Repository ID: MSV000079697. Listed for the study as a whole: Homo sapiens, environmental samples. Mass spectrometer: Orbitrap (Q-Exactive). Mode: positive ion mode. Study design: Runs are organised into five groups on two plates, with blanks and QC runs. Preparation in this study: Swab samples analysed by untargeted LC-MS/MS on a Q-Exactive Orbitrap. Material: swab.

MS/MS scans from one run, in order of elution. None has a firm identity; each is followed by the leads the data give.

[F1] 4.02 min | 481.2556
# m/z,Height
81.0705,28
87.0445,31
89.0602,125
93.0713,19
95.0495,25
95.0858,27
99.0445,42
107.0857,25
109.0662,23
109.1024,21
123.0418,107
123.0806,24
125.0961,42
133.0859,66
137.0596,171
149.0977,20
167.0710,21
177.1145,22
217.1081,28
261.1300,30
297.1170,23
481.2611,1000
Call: Small ions: 167.0710 C9H11O3+, 123.0806 C8H11O+, 107.0857 C8H11+, 99.0445 C5H7O2+, 95.0858 C7H11+, 95.0495 C6H7O+, 89.0602 C4H9O2+, 87.0445 C4H7O2+, 81.0705 C6H9+. Commonly read as 89.0602 (polyethylene glycol unit), though other structures fit.

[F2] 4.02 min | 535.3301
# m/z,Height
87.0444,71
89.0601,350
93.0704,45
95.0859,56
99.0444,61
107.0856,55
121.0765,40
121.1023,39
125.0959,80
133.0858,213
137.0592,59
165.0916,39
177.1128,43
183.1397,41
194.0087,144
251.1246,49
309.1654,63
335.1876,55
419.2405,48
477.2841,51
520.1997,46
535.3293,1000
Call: Small ions: 121.0765 C7H9N2+, 107.0856 C8H11+, 99.0444 C5H7O2+, 95.0859 C7H11+, 93.0704 C7H9+, 89.0601 C4H9O2+, 87.0444 C4H7O2+. Commonly read as 89.0601 (polyethylene glycol unit), though other structures fit.

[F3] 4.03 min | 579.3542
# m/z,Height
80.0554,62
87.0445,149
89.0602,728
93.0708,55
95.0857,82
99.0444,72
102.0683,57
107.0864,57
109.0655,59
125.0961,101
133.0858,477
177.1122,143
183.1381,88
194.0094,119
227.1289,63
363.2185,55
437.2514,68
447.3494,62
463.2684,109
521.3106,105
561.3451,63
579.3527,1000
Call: Best ion formula, uncertain: C32H51O9+. A better scan would help confirm this. (p = 0.77).
Peaks: m/z 579.3527 C32H51O9+ precursor; m/z 561.3451 C32H49O8+ loss of H2O; m/z 521.3106 C29H45O8+ loss of C3H6O; m/z 463.2684 C26H39O7+ loss of C6H12O2; m/z 447.3494 C28H47O4+ loss of C4H4O5; m/z 437.2514 C24H37O7+ loss of C8H14O2; m/z 363.2185 C21H31O5+; m/z 227.1289 C12H19O4+; m/z 183.1381 C11H19O2+; m/z 125.0961 C8H13O+; m/z 109.0655 C7H9O+; m/z 107.0864 C8H11+; m/z 99.0444 C5H7O2+; m/z 95.0857 C7H11+; m/z 93.0708 C7H9+; m/z 87.0445 C4H7O2+

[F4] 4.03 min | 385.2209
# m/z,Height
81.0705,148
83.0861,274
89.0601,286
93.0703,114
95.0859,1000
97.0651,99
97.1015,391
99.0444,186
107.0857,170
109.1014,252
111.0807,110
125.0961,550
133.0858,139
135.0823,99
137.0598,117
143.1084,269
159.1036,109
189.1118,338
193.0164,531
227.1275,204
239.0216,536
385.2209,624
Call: Best ion formula, uncertain: C20H33O7+. This ion alone may not settle the call. (p = 0.76).
Peaks: m/z 385.2209 C20H33O7+ precursor; m/z 227.1275 C12H19O4+ loss of C8H14O3; m/z 189.1118 C9H17O4+ loss of C11H16O3; m/z 137.0598 C8H9O2+; m/z 125.0961 C8H13O+; m/z 111.0807 C7H11O+; m/z 109.1014 C8H13+; m/z 107.0857 C8H11+; m/z 99.0444 C5H7O2+; m/z 97.1015 C7H13+; m/z 97.0651 C6H9O+; m/z 95.0859 C7H11+; m/z 93.0703 C7H9+; m/z 89.0601 C4H9O2+; m/z 83.0861 C6H11+; m/z 81.0705 C6H9+

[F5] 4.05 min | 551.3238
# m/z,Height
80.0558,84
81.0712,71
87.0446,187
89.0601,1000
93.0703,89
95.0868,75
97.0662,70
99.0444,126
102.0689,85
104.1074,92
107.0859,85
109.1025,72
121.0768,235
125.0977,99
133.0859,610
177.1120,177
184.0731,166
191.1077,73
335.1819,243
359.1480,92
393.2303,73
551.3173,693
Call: Small ions: 107.0859 C8H11+, 104.1074 C5H14NO+, 99.0444 C5H7O2+, 93.0703 C7H9+, 89.0601 C4H9O2+, 87.0446 C4H7O2+. Commonly read as 89.0601 (polyethylene glycol unit), though other structures fit.

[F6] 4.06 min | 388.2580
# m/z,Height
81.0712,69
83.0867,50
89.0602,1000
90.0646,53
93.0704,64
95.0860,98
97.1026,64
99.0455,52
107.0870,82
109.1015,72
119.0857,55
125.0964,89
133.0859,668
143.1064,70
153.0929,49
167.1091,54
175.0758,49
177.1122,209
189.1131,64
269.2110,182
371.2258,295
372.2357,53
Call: Small ions: 125.0964 C8H13O+, 119.0857 C9H11+, 109.1015 C8H13+, 95.0860 C7H11+, 93.0704 C7H9+, 89.0602 C4H9O2+. Commonly read as 89.0602 (polyethylene glycol unit), though other structures fit. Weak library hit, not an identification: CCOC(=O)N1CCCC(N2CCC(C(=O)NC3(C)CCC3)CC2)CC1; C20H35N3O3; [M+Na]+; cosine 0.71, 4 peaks.

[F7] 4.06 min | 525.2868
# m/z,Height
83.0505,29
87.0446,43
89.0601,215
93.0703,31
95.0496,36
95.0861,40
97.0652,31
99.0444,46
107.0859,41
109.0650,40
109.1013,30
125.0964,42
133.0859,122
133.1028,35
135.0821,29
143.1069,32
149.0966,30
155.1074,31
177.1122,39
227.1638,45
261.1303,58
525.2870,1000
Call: Tentatively undecaethylene glycol, OCCOCCOCCOCCOCCOCCOCCOCCOCCOCCOCCO (C22H46O12, [M+Na]+). This ion alone may not settle the call. (p = 0.51).
Peaks: m/z 525.2870 C22H46NaO12+ precursor; m/z 261.1303 C10H22NaO6+; m/z 227.1638 C13H23O3+; m/z 155.1074 C9H15O2+; m/z 149.0966 C10H13O+; m/z 143.1069 C8H15O2+; m/z 125.0964 C8H13O+; m/z 109.1013 C8H13+; m/z 109.0650 C7H9O+; m/z 107.0859 C8H11+; m/z 99.0444 C5H7O2+; m/z 97.0652 C6H9O+; m/z 95.0861 C7H11+; m/z 95.0496 C6H7O+; m/z 93.0703 C7H9+; m/z 89.0601 C4H9O2+; m/z 87.0446 C4H7O2+

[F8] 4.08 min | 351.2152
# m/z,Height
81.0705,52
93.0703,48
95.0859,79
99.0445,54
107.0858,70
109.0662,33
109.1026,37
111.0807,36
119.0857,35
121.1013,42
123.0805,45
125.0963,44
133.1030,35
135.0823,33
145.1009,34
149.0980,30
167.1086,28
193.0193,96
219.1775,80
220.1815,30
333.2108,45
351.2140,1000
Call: Small ions: 145.1009 C11H13+, 125.0963 C8H13O+, 121.1013 C9H13+, 119.0857 C9H11+, 111.0807 C7H11O+, 107.0858 C8H11+, 99.0445 C5H7O2+, 95.0859 C7H11+, 93.0703 C7H9+, 81.0705 C6H9+.

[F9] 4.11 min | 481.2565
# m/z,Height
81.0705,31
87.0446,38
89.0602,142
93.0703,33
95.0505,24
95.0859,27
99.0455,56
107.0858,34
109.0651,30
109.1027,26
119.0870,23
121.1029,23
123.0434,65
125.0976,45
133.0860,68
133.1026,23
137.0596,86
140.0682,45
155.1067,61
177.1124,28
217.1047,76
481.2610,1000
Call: Small ions: 109.0651 C7H9O+, 107.0858 C8H11+, 95.0859 C7H11+, 93.0703 C7H9+, 89.0602 C4H9O2+, 87.0446 C4H7O2+, 81.0705 C6H9+. Commonly read as 89.0602 (polyethylene glycol unit), though other structures fit.

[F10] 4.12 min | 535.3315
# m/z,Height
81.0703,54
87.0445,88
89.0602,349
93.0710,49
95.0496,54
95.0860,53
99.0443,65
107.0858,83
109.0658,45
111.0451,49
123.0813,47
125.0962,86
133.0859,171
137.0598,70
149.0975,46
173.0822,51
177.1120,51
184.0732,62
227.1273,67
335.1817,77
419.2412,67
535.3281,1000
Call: Small ions: 123.0813 C8H11O+, 107.0858 C8H11+, 99.0443 C5H7O2+, 95.0860 C7H11+, 95.0496 C6H7O+, 89.0602 C4H9O2+, 87.0445 C4H7O2+, 81.0703 C6H9+. Commonly read as 89.0602 (polyethylene glycol unit), though other structures fit.

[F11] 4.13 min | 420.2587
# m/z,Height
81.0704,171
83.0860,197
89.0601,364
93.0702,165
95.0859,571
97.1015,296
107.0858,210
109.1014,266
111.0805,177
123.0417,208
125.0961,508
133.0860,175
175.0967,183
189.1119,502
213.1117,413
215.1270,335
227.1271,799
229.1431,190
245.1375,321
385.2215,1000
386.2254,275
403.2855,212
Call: Best ion formula, uncertain: C20H38NO8+.
Peaks: m/z 385.2215 C20H33O7+ loss of H2O + NH3; m/z 245.1375 C12H21O5+ loss of C8H17NO3; m/z 229.1431 C12H21O4+ loss of C8H17NO4; m/z 227.1271 C12H19O4+ loss of C8H19NO4; m/z 215.1270 C11H19O4+; m/z 213.1117 C11H17O4+; m/z 189.1119 C9H17O4+; m/z 175.0967 C8H15O4+; m/z 125.0961 C8H13O+; m/z 111.0805 C7H11O+; m/z 109.1014 C8H13+; m/z 107.0858 C8H11+; m/z 97.1015 C7H13+; m/z 95.0859 C7H11+; m/z 93.0702 C7H9+; m/z 89.0601 C4H9O2+; m/z 83.0860 C6H11+; m/z 81.0704 C6H9+

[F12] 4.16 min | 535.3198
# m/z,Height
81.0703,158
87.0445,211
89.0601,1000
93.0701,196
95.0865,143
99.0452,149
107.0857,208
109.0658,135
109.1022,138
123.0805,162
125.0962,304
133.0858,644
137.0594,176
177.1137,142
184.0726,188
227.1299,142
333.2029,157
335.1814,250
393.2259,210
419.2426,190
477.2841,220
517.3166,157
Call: Small ions: 107.0857 C8H11+, 93.0701 C7H9+, 89.0601 C4H9O2+, 87.0445 C4H7O2+, 81.0703 C6H9+. Commonly read as 89.0601 (polyethylene glycol unit), though other structures fit.

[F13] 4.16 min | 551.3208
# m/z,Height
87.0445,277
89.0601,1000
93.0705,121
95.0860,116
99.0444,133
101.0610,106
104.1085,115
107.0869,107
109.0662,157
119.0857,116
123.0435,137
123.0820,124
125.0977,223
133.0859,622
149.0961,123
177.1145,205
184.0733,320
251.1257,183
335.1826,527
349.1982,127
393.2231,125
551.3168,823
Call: Small ions: 119.0857 C9H11+, 99.0444 C5H7O2+, 95.0860 C7H11+, 93.0705 C7H9+, 89.0601 C4H9O2+, 87.0445 C4H7O2+. Commonly read as 89.0601 (polyethylene glycol unit), though other structures fit.

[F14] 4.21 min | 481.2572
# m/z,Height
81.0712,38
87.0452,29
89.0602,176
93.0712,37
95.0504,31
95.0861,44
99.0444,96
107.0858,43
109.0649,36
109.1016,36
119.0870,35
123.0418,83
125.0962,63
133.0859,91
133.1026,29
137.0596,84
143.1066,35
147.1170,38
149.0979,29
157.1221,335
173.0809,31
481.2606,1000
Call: Small ions: 147.1170 C11H15+, 109.1016 C8H13+, 109.0649 C7H9O+, 107.0858 C8H11+, 99.0444 C5H7O2+, 95.0861 C7H11+, 89.0602 C4H9O2+. Commonly read as 89.0602 (polyethylene glycol unit), though other structures fit.

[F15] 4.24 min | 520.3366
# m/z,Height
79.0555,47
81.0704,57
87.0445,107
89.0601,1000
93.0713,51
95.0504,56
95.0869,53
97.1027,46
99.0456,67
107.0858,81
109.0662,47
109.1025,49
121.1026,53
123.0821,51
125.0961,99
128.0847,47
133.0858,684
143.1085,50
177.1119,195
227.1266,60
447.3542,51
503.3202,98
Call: Small ions: 107.0858 C8H11+, 89.0601 C4H9O2+, 87.0445 C4H7O2+, 81.0704 C6H9+. Commonly read as 89.0601 (polyethylene glycol unit), though other structures fit.

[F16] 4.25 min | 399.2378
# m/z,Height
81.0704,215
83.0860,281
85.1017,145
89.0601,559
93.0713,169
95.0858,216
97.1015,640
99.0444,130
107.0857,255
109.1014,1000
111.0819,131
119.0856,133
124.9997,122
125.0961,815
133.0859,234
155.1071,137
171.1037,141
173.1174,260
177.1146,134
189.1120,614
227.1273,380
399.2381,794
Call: Ion C21H35O7+, likely [M+H]+ of C21H34O7; structure open. (p = 0.71).
Peaks: m/z 399.2381 C21H35O7+ precursor; m/z 227.1273 C12H19O4+ loss of C9H16O3; m/z 189.1120 C9H17O4+; m/z 173.1174 C9H17O3+; m/z 155.1071 C9H15O2+; m/z 125.0961 C8H13O+; m/z 119.0856 C9H11+; m/z 109.1014 C8H13+; m/z 107.0857 C8H11+; m/z 99.0444 C5H7O2+; m/z 97.1015 C7H13+; m/z 95.0858 C7H11+; m/z 89.0601 C4H9O2+; m/z 85.1017 C6H13+; m/z 83.0860 C6H11+; m/z 81.0704 C6H9+

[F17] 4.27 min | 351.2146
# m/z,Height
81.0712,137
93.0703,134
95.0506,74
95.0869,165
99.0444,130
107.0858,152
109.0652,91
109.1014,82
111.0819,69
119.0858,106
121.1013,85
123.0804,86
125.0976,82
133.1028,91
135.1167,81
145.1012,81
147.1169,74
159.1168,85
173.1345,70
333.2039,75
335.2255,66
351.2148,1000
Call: Best ion formula, uncertain: C18H32NaO5+.

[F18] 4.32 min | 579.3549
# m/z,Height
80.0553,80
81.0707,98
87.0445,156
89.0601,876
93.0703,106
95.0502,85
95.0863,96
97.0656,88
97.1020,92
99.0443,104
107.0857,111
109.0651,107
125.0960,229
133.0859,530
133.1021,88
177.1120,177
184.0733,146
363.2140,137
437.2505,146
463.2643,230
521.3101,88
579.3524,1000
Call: Best ion formula, uncertain: C32H51O9+. A better scan would help confirm this. (p = 0.83).
Peaks: m/z 579.3524 C32H51O9+ precursor; m/z 521.3101 C29H45O8+ loss of C3H6O; m/z 184.0733 C9H12O4+•; m/z 125.0960 C8H13O+; m/z 109.0651 C7H9O+; m/z 107.0857 C8H11+; m/z 99.0443 C5H7O2+; m/z 97.1020 C7H13+; m/z 97.0656 C6H9O+; m/z 95.0863 C7H11+; m/z 95.0502 C6H7O+; m/z 93.0703 C7H9+; m/z 87.0445 C4H7O2+; m/z 81.0707 C6H9+

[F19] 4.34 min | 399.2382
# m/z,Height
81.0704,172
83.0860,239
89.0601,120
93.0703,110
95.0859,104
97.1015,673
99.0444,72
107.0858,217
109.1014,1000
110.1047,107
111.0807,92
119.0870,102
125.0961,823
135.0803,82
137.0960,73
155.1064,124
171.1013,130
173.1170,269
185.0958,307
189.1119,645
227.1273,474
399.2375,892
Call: Ion C21H35O7+, likely [M+H]+ of C21H34O7; structure open. (p = 0.72).
Peaks: m/z 399.2375 C21H35O7+ precursor; m/z 227.1273 C12H19O4+ loss of C9H16O3; m/z 189.1119 C9H17O4+; m/z 185.0958 C13H13O+; m/z 173.1170 C9H17O3+; m/z 171.1013 C9H15O3+; m/z 155.1064 C9H15O2+; m/z 137.0960 C9H13O+; m/z 135.0803 C9H11O+; m/z 125.0961 C8H13O+; m/z 111.0807 C7H11O+; m/z 109.1014 C8H13+; m/z 107.0858 C8H11+; m/z 99.0444 C5H7O2+; m/z 97.1015 C7H13+; m/z 95.0859 C7H11+; m/z 93.0703 C7H9+; m/z 89.0601 C4H9O2+; m/z 83.0860 C6H11+; m/z 81.0704 C6H9+

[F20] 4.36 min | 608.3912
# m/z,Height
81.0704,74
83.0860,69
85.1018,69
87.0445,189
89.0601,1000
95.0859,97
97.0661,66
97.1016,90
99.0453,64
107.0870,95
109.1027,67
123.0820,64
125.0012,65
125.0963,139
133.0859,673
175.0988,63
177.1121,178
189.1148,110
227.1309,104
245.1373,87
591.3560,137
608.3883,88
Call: Small ions: 125.0963 C8H13O+, 97.1016 C7H13+, 95.0859 C7H11+, 89.0601 C4H9O2+, 87.0445 C4H7O2+, 85.1018 C6H13+, 83.0860 C6H11+, 81.0704 C6H9+. Commonly read as 89.0601 (polyethylene glycol unit), though other structures fit.

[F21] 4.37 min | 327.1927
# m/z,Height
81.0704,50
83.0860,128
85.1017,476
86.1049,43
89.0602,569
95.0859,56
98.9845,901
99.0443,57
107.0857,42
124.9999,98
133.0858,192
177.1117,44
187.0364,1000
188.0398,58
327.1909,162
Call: Small ions: 99.0443 C5H7O2+, 95.0859 C7H11+, 89.0602 C4H9O2+, 85.1017 C6H13+, 83.0860 C6H11+. Commonly read as 89.0602 (polyethylene glycol unit), though other structures fit. Candidate ion formulas, none certain: C14H32O6P+ 0.27.

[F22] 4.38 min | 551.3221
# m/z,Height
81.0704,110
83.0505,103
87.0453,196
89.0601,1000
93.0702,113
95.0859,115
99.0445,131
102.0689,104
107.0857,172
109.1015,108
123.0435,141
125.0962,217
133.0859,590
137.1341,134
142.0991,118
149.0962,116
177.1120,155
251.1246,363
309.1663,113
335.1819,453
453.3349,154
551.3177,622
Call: Small ions: 125.0962 C8H13O+, 109.1015 C8H13+, 107.0857 C8H11+, 99.0445 C5H7O2+, 95.0859 C7H11+, 93.0702 C7H9+, 89.0601 C4H9O2+, 81.0704 C6H9+. Commonly read as 89.0601 (polyethylene glycol unit), though other structures fit.
